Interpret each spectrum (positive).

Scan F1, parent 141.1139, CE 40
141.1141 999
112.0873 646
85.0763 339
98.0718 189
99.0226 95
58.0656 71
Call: [M+H]+ of C6H12N4; probably Methenamine, C1N2CN3CN1CN(C2)C3 or a near isomer. Class: Diazinanes. Retention time: 1474 s.
Chance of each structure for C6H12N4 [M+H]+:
- 0.45 Methenamine, C1N2CN3CN1CN(C2)C3
- 0.55 other
Peaks:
- 58.0656: C3H8N+ loss of C3H5N3
- 85.0763: C4H9N2+ loss of C2H4N2
- 98.0718: C4H8N3+ loss of C2H5N
- 112.0873: C5H10N3+ loss of CH3N
- 141.1141: precursor

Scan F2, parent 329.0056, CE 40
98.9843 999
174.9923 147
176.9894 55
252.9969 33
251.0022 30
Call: Composition C9H19Cl3O4P+; not identified further. Class: Organic phosphoric acids and derivatives. The selected precursor is its M+2 isotope peak. Retention time: 1476 s.

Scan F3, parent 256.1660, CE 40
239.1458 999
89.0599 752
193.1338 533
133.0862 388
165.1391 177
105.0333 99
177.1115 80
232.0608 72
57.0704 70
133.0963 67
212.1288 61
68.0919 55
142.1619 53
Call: Ion formula probably C12H22N3O3+. This ion alone may not settle the call. The spectrum may be mixed. Retention time: 1476 s.
Peaks:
- 57.0704: C4H9+
- 105.0333: C7H5O+
- 165.1391: C10H17N2+ loss of C2H5NO3
- 193.1338: C11H17N2O+ loss of CH5NO2
- 212.1288: C11H18NO3+ loss of CH4N2

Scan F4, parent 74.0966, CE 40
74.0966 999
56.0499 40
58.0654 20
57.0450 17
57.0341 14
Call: Ion C4H12N+, likely [M+H]+ of C4H11N; structure open. The spectrum may be mixed. Retention time: 1478 s.

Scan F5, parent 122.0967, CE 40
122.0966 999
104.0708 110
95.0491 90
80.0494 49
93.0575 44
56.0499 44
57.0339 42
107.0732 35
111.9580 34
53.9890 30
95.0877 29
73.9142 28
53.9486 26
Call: Ion C8H12N+, likely [M+H]+ of C8H11N; structure open. The spectrum may be mixed. Retention time: 1478 s.

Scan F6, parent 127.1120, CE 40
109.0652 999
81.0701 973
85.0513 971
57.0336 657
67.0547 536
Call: Ion C8H15O+, likely [M+H]+ of C8H14O; structure open. The spectrum may be mixed. Retention time: 1478 s.
Chance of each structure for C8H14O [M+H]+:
- 0.37 Oct-1-en-3-one, C=CC(=O)CCCCC
- 0.12 1-Cyclohexylethanone, CC(=O)C1CCCCC1
- 0.07 9-oxabicyclo[4.2.1]nonane, C1CCC2CCC(C1)O2
- 0.44 other
Peaks:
- 57.0336: C3H5O+ loss of C5H10
- 67.0547: C5H7+ loss of C3H8O
- 81.0701: C6H9+ loss of C2H6O

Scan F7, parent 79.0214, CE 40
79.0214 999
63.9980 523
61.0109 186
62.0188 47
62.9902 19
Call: [M+H]+ of C2H6OS; probably Dimethyl sulfoxide, C[S+](C)[O-] or a near isomer. Retention time: 1480 s.
Chance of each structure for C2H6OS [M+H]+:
- 0.45 Dimethyl sulfoxide, C[S+](C)[O-]
- 0.55 other
Peaks:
- 61.0109: C2H5S+ loss of H2O
- 79.0214: precursor

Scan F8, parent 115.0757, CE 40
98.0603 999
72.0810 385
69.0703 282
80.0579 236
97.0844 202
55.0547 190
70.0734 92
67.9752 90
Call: Ion C6H11O2+, likely [M+H]+ of C6H10O2; structure open. The spectrum may be mixed. Retention time: 1480 s.

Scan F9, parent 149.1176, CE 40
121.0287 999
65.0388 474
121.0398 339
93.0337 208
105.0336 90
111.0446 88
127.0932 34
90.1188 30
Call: Ion formula probably C7H17O3+. The spectrum may be mixed. Retention time: 1480 s.

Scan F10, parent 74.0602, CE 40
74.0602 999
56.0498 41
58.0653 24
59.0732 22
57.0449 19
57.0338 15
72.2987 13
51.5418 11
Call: Ion C3H8NO+, likely [M+H]+ of C3H7NO; structure open. The spectrum may be mixed. Retention time: 1480 s.

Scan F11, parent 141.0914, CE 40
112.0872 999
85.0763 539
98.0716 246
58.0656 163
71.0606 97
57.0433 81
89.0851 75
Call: Ion C8H13O2+, likely [M+H]+ of C8H12O2; structure open. The spectrum may be mixed. Retention time: 1481 s.

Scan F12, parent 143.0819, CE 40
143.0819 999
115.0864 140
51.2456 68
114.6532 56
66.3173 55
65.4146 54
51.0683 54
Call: Composition C6H11N2O2+; not identified further. A better scan would help confirm this. The spectrum may be mixed. Retention time: 1481 s.

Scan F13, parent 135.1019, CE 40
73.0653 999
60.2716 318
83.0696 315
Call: Composition C6H15O3+; not identified further. This ion alone may not settle the call. Retention time: 1481 s.
Peaks:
- 73.0653: C4H9O+ loss of C2H6O2

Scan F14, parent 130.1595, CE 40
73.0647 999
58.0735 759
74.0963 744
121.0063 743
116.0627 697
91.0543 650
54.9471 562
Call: Ion formula probably C8H20N+. Much of the strong signal is not assigned to this ion. Retention time: 1481 s.

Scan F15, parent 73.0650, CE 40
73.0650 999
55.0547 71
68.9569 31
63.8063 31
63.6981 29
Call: Composition C4H9O+; not identified further. A better scan would help confirm this. Retention time: 1482 s.

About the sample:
MS platform: Thermo Q Exactive HF-X Orbitrap
Preparation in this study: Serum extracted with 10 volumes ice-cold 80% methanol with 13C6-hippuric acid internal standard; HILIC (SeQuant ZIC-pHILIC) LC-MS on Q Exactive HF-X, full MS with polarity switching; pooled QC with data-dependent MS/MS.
Sample metadata: run type: pooled QC; method: positive ion data-dependent MS/MS; material: Blood (serum); chromatography: HILIC; SeQuant ZIC- pHILIC (150 x 2.1mm,5um)
Data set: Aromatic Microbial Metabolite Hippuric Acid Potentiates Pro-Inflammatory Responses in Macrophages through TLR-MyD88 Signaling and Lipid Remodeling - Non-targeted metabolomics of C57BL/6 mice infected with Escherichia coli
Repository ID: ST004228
